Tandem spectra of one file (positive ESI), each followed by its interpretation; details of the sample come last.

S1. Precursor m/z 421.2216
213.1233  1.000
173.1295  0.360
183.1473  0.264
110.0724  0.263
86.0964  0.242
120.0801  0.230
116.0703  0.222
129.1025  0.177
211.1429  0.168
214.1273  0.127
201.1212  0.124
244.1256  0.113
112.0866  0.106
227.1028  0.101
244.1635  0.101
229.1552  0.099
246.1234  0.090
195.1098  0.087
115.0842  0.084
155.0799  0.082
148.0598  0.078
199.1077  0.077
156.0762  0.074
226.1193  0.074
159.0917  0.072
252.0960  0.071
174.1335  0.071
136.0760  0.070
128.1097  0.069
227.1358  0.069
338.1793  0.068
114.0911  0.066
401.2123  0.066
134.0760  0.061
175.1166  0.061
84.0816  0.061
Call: By mass alone: 116.0703 C5H10NO2+, 86.0964 C5H12N+, 84.0816 C5H10N+. Commonly read as 86.0964 (leucine or isoleucine immonium), though other structures fit. Retention time: 2.5 min.

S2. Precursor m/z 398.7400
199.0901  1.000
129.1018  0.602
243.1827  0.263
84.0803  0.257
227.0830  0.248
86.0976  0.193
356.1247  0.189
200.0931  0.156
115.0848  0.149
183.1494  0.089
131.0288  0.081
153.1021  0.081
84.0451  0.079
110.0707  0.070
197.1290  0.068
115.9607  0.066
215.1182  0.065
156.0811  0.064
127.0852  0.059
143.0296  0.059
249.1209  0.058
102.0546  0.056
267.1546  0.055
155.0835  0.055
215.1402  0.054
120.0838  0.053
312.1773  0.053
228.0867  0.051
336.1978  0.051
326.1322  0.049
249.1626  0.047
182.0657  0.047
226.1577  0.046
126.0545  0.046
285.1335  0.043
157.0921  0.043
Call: By mass alone: 115.0848 C5H11N2O+, 102.0546 C4H8NO2+, 86.0976 C5H12N+, 84.0803 C5H10N+, 84.0451 C4H6NO+. Commonly read as 86.0976 (leucine or isoleucine immonium), 84.0803 (lysine or pipecolate immonium), though other structures fit. Retention time: 3.7 min.

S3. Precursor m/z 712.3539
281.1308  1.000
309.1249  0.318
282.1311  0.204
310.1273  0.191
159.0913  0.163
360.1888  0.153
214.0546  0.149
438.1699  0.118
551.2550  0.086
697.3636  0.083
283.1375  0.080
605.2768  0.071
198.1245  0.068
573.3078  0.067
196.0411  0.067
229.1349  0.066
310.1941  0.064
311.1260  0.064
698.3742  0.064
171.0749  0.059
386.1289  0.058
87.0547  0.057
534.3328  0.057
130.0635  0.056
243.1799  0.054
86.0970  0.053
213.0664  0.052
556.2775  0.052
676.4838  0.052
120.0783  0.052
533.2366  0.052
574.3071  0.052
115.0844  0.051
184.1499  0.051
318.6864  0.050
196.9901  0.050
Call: By mass alone: 87.0547 C3H7N2O+, 86.0970 C5H12N+. Retention time: 5.3 min.

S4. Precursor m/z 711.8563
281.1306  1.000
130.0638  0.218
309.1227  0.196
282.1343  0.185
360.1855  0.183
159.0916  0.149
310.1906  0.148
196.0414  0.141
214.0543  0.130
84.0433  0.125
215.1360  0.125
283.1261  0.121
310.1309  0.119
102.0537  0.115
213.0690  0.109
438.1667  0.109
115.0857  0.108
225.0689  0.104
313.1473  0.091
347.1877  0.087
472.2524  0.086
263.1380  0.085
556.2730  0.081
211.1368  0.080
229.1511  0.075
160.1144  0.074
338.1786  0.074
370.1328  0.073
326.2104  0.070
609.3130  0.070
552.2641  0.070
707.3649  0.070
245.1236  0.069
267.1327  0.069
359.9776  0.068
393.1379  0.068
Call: By mass alone: 115.0857 C5H11N2O+, 102.0537 C4H8NO2+. Retention time: 5.3 min.

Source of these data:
Source given for the study: environmental samples
Mass spectrometer: maXis
Preparation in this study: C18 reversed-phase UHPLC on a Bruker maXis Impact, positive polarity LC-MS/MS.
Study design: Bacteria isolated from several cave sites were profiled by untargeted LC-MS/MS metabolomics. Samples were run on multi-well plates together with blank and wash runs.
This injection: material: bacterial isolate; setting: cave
Project: Cave Bacteria Metabolic Profiling
